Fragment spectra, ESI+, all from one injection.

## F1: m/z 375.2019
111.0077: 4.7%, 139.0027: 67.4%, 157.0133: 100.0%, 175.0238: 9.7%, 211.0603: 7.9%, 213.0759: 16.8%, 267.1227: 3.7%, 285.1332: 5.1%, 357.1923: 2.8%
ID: Likely formula C18H30O8 ([M+H]+, ion C18H31O8+). Likely class: Carboxylic acids and derivatives. Estimated probability 0.89. Elutes at 495 s.
Fragment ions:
  111.0077 C5H3O3+
  157.0133 C6H5O5+
  175.0238 C6H7O6+
  213.0759 C10H13O5+
  285.1332 C14H21O6+

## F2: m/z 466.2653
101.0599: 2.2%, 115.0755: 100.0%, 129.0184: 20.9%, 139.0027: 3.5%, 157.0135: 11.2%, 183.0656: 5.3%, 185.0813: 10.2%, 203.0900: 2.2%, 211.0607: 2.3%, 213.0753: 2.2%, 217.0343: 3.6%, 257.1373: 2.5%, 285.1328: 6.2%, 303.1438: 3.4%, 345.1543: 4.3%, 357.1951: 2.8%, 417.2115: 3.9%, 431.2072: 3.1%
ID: Likely formula C21H36O10 ([M+NH4]+, ion C21H40NO10+). Likely class: Carboxylic acids and derivatives. Estimated probability 0.87. Elutes at 479 s.
Fragment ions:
  115.0755 C6H11O2+
  129.0184 C5H5O4+
  157.0135 C6H5O5+
  183.0656 C9H11O4+
  185.0813 C9H13O4+

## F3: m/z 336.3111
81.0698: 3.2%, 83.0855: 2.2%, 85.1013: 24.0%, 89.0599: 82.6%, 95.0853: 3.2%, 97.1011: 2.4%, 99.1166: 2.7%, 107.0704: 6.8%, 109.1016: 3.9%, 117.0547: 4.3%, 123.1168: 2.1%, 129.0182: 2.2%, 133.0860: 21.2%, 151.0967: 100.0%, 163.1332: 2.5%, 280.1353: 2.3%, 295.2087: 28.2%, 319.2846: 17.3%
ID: [M+NH4]+ of C18H38O4; probably Triethylene Glycol Monododecyl Ether, CCCCCCCCCCCCOCCOCCOCCO or a near isomer. Likely class: Organooxygen compounds. Estimated probability 0.71. Elutes at 646 s.
Structure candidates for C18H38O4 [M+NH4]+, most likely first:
  Triethylene Glycol Monododecyl Ether, CCCCCCCCCCCCOCCOCCOCCO: 0.71
  2-[2-[2-(10-methylundecoxy)ethoxy]ethoxy]ethanol, CC(C)CCCCCCCCCOCCOCCOCCO: 0.06
  2-[2-[2-(3-methylundecoxy)ethoxy]ethoxy]ethanol, CCCCCCCCC(C)CCOCCOCCOCCO: 0.05
  2-[2-[2-(9-methylundecoxy)ethoxy]ethoxy]ethanol, CCC(C)CCCCCCCCOCCOCCOCCO: 0.04
  2-[2-[2-(5-methylundecoxy)ethoxy]ethoxy]ethanol, CCCCCCC(C)CCCCOCCOCCOCCO: 0.03
  other: 0.11
Fragment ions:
  85.1013 C6H13+
  107.0704 C4H11O3+
  117.0547 C5H9O3+
  151.0967 C6H15O4+
  319.2846 C18H39O4+

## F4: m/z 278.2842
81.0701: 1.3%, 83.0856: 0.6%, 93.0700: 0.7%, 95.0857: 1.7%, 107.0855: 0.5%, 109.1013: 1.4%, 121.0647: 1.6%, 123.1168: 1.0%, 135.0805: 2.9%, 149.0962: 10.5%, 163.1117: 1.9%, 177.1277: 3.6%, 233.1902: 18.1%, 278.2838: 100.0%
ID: Small ions: 123.1168 C9H15+, 109.1013 C8H13+, 95.0857 C7H11+, 81.0701 C6H9+. Elutes at 524 s.

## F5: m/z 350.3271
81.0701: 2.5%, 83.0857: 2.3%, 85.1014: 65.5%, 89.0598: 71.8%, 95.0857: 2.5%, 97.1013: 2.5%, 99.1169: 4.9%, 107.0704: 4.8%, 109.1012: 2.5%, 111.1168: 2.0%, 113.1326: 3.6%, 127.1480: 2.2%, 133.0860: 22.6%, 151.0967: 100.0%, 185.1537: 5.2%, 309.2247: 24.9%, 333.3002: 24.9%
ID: Tentatively 2-[2-(2-tridecoxyethoxy)ethoxy]ethanol, CCCCCCCCCCCCCOCCOCCOCCO or a related isomer (C19H40O4, [M+NH4]+). Likely class: Organooxygen compounds. Estimated probability 0.57. Elutes at 650 s.
Structure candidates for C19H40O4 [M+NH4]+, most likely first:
  2-[2-(2-tridecoxyethoxy)ethoxy]ethanol, CCCCCCCCCCCCCOCCOCCOCCO: 0.57
  other: 0.43
Fragment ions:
  85.1014 C6H13+
  99.1169 C7H15+
  107.0704 C4H11O3+
  151.0967 C6H15O4+
  185.1537 C11H21O2+
  333.3002 C19H41O4+

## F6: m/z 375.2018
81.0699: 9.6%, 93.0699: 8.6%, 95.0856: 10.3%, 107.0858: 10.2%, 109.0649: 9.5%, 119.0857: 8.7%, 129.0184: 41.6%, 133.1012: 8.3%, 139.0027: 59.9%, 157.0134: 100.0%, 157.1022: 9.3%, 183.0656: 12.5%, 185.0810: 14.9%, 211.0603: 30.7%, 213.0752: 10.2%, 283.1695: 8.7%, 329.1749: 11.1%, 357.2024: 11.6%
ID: Tentative composition C18H31O8+. Another ion of the same compound would help confirm this. Estimated probability 0.89. Elutes at 481 s.
Fragment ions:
  81.0699 C6H9+
  93.0699 C7H9+
  95.0856 C7H11+
  107.0858 C8H11+
  109.0649 C7H9O+
  119.0857 C9H11+
  129.0184 C5H5O4+
  133.1012 C10H13+
  157.0134 C6H5O5+
  157.1022 C12H13+
  183.0656 C9H11O4+
  185.0810 C9H13O4+
  213.0752 C10H13O5+

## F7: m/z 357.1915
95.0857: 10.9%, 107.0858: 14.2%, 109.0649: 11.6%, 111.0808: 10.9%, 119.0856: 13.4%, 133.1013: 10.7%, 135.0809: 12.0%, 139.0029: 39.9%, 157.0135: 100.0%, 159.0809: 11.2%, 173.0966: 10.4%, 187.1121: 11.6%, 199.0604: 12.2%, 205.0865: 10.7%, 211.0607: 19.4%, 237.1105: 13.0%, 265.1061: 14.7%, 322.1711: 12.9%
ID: Candidate ion formulas, none certain: C18H29O7+, score 0.59. If right, neutral C18H28O7, [M+H]+. Assuming C18H29O7+: fragment formulas: 211.0607 C10H11O5+, 199.0604 C9H11O5+, 187.1121 C13H15O+, 173.0966 C12H13O+, 159.0809 C11H11O+, 157.0135 C6H5O5+, 135.0809 C9H11O+, 133.1013 C10H13+, 119.0856 C9H11+, 111.0808 C7H11O+, 109.0649 C7H9O+, 107.0858 C8H11+, 95.0857 C7H11+. Elutes at 442 s.

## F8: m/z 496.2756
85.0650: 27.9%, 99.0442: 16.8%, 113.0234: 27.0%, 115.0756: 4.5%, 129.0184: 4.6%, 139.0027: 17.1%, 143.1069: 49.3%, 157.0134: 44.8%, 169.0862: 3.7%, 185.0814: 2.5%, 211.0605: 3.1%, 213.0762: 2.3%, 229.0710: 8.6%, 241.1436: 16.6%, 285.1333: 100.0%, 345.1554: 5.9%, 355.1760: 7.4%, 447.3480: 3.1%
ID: Likely formula C22H38O11 ([M+NH4]+, ion C22H42NO11+). Likely class: Carboxylic acids and derivatives. Estimated probability 0.93. Elutes at 576 s.
Fragment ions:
  85.0650 C5H9O+
  99.0442 C5H7O2+
  113.0234 C5H5O3+
  115.0756 C6H11O2+
  129.0184 C5H5O4+
  143.1069 C8H15O2+
  157.0134 C6H5O5+
  229.0710 C10H13O6+
  241.1436 C13H21O4+

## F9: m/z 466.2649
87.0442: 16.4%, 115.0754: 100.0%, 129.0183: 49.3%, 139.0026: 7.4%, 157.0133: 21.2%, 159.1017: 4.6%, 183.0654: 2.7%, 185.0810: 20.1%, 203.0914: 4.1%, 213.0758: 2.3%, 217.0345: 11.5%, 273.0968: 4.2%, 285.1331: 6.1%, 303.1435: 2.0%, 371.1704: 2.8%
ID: Likely formula C21H36O10 ([M+NH4]+, ion C21H40NO10+). Likely class: Carboxylic acids and derivatives. Estimated probability 0.88. Elutes at 465 s.
Fragment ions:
  87.0442 C4H7O2+
  115.0754 C6H11O2+
  129.0183 C5H5O4+
  157.0133 C6H5O5+
  159.1017 C8H15O3+
  185.0810 C9H13O4+
  203.0914 C9H15O5+
  217.0345 C8H9O7+

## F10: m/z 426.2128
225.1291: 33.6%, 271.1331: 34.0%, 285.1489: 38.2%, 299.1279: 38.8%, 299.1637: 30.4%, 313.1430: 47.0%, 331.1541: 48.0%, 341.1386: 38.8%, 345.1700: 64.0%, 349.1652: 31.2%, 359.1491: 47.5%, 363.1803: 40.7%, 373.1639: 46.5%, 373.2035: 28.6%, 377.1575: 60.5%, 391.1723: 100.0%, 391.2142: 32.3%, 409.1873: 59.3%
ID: Likely formula C21H28O8 ([M+NH4]+, ion C21H32NO8+). Estimated probability 0.92. Elutes at 435 s.
Fragment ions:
  285.1489 C18H21O3+
  299.1279 C18H19O4+
  299.1637 C19H23O3+
  313.1430 C19H21O4+
  331.1541 C19H23O5+
  341.1386 C20H21O5+
  345.1700 C20H25O5+
  349.1652 C19H25O6+
  359.1491 C20H23O6+
  363.1803 C20H27O6+
  373.1639 C21H25O6+
  409.1873 C21H29O8+

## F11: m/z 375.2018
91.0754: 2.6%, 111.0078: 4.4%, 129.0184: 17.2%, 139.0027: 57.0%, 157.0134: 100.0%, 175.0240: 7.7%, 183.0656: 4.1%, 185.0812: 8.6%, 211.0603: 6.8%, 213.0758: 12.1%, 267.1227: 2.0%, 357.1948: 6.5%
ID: Likely formula C18H30O8 ([M+H]+, ion C18H31O8+). Likely class: Carboxylic acids and derivatives. Estimated probability 0.88. Elutes at 474 s.
Fragment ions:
  111.0078 C5H3O3+
  129.0184 C5H5O4+
  157.0134 C6H5O5+
  175.0240 C6H7O6+
  183.0656 C9H11O4+
  185.0812 C9H13O4+
  213.0758 C10H13O5+

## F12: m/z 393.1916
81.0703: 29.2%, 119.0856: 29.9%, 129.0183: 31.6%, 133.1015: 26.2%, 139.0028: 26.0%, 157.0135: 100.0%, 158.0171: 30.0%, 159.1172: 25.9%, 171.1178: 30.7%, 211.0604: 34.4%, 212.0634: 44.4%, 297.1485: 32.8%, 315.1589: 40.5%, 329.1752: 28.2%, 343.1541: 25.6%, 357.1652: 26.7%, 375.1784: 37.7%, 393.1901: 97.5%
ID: Likely formula C21H28O7 ([M+H]+, ion C21H29O7+). Estimated probability 0.83. Elutes at 436 s.
Fragment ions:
  81.0703 C6H9+
  119.0856 C9H11+
  129.0183 C5H5O4+
  133.1015 C10H13+
  157.0135 C6H5O5+
  159.1172 C12H15+
  171.1178 C13H15+
  211.0604 C10H11O5+
  297.1485 C19H21O3+
  315.1589 C19H23O4+
  329.1752 C20H25O4+
  343.1541 C20H23O5+
  393.1901 C21H29O7+ (precursor)

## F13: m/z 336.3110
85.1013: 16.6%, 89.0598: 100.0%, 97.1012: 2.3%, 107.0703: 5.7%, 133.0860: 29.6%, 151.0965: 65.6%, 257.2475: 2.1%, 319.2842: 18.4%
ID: [M+NH4]+ of C18H38O4; probably Triethylene Glycol Monododecyl Ether, CCCCCCCCCCCCOCCOCCOCCO or a near isomer. Likely class: Organooxygen compounds. Estimated probability 0.72. Elutes at 654 s.
Structure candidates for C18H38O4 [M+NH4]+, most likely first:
  Triethylene Glycol Monododecyl Ether, CCCCCCCCCCCCOCCOCCOCCO: 0.72
  2-[2-[2-(10-methylundecoxy)ethoxy]ethoxy]ethanol, CC(C)CCCCCCCCCOCCOCCOCCO: 0.06
  2-[2-[2-(3-methylundecoxy)ethoxy]ethoxy]ethanol, CCCCCCCCC(C)CCOCCOCCOCCO: 0.05
  2-[2-[2-(9-methylundecoxy)ethoxy]ethoxy]ethanol, CCC(C)CCCCCCCCOCCOCCOCCO: 0.04
  2-[2-[2-(5-methylundecoxy)ethoxy]ethoxy]ethanol, CCCCCCC(C)CCCCOCCOCCOCCO: 0.03
  other: 0.10
Fragment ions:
  85.1013 C6H13+
  107.0703 C4H11O3+
  151.0965 C6H15O4+
  319.2842 C18H39O4+

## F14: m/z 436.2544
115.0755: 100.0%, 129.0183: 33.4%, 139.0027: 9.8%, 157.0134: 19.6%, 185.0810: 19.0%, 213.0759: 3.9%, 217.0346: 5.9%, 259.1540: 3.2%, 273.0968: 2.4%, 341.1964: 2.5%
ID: Tentatively CCCCOC(=O)COC(=O)CC(O)(CC(=O)OCCCC)C(=O)OCCCC or a related isomer (C20H34O9, [M+NH4]+). Likely class: Carboxylic acids and derivatives. Estimated probability 0.52. Elutes at 598 s.
Fragment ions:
  115.0755 C6H11O2+
  129.0183 C5H5O4+
  157.0134 C6H5O5+
  185.0810 C9H13O4+
  217.0346 C8H9O7+

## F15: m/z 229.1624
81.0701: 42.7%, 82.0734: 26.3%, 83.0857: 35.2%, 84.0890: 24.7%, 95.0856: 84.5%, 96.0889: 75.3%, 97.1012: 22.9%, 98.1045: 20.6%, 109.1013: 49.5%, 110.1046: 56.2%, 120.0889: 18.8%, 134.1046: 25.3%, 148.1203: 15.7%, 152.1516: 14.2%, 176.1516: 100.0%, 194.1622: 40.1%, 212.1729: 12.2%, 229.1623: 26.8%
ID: Tentative composition C13H25OS+. Some main peaks are unassigned, so the spectrum may be mixed. Elutes at 559 s.

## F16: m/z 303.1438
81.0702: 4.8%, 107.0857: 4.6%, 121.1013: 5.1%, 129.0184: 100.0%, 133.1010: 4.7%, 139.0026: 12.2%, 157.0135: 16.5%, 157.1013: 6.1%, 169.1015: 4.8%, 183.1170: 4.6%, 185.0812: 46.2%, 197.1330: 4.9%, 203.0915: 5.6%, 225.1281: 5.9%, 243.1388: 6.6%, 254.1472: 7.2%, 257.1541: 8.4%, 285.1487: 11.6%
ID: Likely formula C14H22O7 ([M+H]+, ion C14H23O7+). Likely class: Carboxylic acids and derivatives. Estimated probability 0.86. Elutes at 455 s.
Fragment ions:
  81.0702 C6H9+
  107.0857 C8H11+
  121.1013 C9H13+
  129.0184 C5H5O4+
  133.1010 C10H13+
  157.0135 C6H5O5+
  157.1013 C12H13+
  169.1015 C13H13+
  185.0812 C9H13O4+
  203.0915 C9H15O5+

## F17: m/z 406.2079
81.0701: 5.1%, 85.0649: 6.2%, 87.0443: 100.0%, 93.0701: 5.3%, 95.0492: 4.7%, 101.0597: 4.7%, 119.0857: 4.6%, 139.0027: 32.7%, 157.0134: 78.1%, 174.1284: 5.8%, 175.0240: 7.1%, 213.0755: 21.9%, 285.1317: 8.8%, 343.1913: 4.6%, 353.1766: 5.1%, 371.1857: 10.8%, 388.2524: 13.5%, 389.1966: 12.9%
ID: Likely formula C18H28O9 ([M+NH4]+, ion C18H32NO9+). Likely class: Carboxylic acids and derivatives. Estimated probability 0.89. Elutes at 493 s.
Fragment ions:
  81.0701 C6H9+
  85.0649 C5H9O+
  87.0443 C4H7O2+
  93.0701 C7H9+
  95.0492 C6H7O+
  101.0597 C5H9O2+
  119.0857 C9H11+
  157.0134 C6H5O5+
  174.1284 C12H16N+
  175.0240 C6H7O6+
  213.0755 C10H13O5+

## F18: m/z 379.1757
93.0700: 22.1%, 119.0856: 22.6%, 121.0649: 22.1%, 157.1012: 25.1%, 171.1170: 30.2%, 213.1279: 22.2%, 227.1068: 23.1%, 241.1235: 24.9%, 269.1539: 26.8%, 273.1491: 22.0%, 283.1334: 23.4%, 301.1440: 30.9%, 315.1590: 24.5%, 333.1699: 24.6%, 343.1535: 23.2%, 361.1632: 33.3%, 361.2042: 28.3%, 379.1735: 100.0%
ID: Likely formula C20H26O7 ([M+H]+, ion C20H27O7+). Estimated probability 0.90. Elutes at 439 s.
Fragment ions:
  93.0700 C7H9+
  119.0856 C9H11+
  121.0649 C8H9O+
  157.1012 C12H13+
  171.1170 C13H15+
  213.1279 C15H17O+
  227.1068 C15H15O2+
  241.1235 C16H17O2+
  269.1539 C18H21O2+
  273.1491 C17H21O3+
  283.1334 C18H19O3+
  301.1440 C18H21O4+
  315.1590 C19H23O4+
  333.1699 C19H25O5+
  343.1535 C20H23O5+
  379.1735 C20H27O7+ (precursor)

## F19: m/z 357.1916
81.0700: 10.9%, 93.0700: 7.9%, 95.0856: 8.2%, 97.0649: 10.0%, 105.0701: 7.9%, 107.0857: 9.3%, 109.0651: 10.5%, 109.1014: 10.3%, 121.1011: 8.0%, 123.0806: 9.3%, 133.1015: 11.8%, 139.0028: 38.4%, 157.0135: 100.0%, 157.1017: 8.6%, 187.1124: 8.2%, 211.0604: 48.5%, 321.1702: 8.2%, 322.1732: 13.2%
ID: Tentative composition C18H29O7+. Possibly formed in the source. Estimated probability 0.88. Elutes at 437 s.
Fragment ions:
  81.0700 C6H9+
  93.0700 C7H9+
  95.0856 C7H11+
  97.0649 C6H9O+
  105.0701 C8H9+
  107.0857 C8H11+
  109.0651 C7H9O+
  109.1014 C8H13+
  121.1011 C9H13+
  123.0806 C8H11O+
  133.1015 C10H13+
  157.0135 C6H5O5+
  157.1017 C12H13+
  187.1124 C13H15O+
  211.0604 C10H11O5+
  321.1702 C18H25O5+

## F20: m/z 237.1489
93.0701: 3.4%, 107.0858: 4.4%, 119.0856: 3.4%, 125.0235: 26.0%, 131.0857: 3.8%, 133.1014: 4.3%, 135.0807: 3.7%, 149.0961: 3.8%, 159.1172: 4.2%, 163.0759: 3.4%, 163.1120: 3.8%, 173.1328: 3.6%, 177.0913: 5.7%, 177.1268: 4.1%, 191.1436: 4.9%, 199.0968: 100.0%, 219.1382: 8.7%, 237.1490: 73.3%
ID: Likely formula C14H20O3 ([M+H]+, ion C14H21O3+). Some main peaks are unassigned, so the spectrum may be mixed. Elutes at 448 s.

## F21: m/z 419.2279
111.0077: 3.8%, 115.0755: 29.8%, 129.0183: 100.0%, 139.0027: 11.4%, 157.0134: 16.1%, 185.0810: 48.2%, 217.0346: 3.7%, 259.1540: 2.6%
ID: Tentatively CCCCOC(=O)COC(=O)CC(O)(CC(=O)OCCCC)C(=O)OCCCC or a related isomer (C20H34O9, [M+H]+). Likely class: Carboxylic acids and derivatives. Estimated probability 0.51. Elutes at 592 s.
Fragment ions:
  115.0755 C6H11O2+
  129.0183 C5H5O4+
  157.0134 C6H5O5+
  185.0810 C9H13O4+

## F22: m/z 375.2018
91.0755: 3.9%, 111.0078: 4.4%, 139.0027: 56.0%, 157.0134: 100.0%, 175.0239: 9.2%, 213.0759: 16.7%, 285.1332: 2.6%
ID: Likely formula C18H30O8 ([M+H]+, ion C18H31O8+). Likely class: Carboxylic acids and derivatives. Estimated probability 0.89. Elutes at 490 s.
Fragment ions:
  111.0078 C5H3O3+
  157.0134 C6H5O5+
  175.0239 C6H7O6+
  213.0759 C10H13O5+

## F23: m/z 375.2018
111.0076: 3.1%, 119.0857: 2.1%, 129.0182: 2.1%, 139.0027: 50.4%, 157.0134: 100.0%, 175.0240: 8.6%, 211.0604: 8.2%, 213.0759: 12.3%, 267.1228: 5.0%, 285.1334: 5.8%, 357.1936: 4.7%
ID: Likely formula C18H30O8 ([M+H]+, ion C18H31O8+). Likely class: Carboxylic acids and derivatives. Estimated probability 0.88. Elutes at 507 s.
Fragment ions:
  157.0134 C6H5O5+
  175.0240 C6H7O6+
  213.0759 C10H13O5+
  285.1334 C14H21O6+

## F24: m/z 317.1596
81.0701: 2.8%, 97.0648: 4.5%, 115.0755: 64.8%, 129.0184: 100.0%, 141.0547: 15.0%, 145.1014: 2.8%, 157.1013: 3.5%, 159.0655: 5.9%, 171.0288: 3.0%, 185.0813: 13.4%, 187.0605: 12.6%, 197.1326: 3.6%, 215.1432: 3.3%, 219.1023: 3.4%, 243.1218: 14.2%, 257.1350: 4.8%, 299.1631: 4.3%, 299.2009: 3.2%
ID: Likely formula C15H24O7 ([M+H]+, ion C15H25O7+). Estimated probability 0.86. Elutes at 464 s.
Fragment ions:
  97.0648 C6H9O+
  115.0755 C6H11O2+
  129.0184 C5H5O4+
  141.0547 C7H9O3+
  159.0655 C7H11O4+
  185.0813 C9H13O4+
  187.0605 C8H11O5+

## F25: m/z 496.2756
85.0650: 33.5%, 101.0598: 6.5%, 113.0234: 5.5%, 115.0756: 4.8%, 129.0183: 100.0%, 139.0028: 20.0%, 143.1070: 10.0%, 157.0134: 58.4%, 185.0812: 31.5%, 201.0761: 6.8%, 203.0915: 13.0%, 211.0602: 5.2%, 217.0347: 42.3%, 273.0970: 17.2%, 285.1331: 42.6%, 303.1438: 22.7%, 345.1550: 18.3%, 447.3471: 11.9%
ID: Likely formula C22H38O11 ([M+NH4]+, ion C22H42NO11+). This scan alone may not settle the call. Estimated probability 0.83. Elutes at 552 s.
Fragment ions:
  85.0650 C5H9O+
  101.0598 C5H9O2+
  113.0234 C5H5O3+
  115.0756 C6H11O2+
  129.0183 C5H5O4+
  143.1070 C8H15O2+
  157.0134 C6H5O5+
  185.0812 C9H13O4+
  201.0761 C9H13O5+
  203.0915 C9H15O5+
  211.0602 C10H11O5+
  217.0347 C8H9O7+
  303.1438 C14H23O7+

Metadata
Source given for the study: Coral reef
Sample: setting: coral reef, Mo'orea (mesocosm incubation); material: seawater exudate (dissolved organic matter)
Project: IIN - Coral Reef Metabolites Moorea
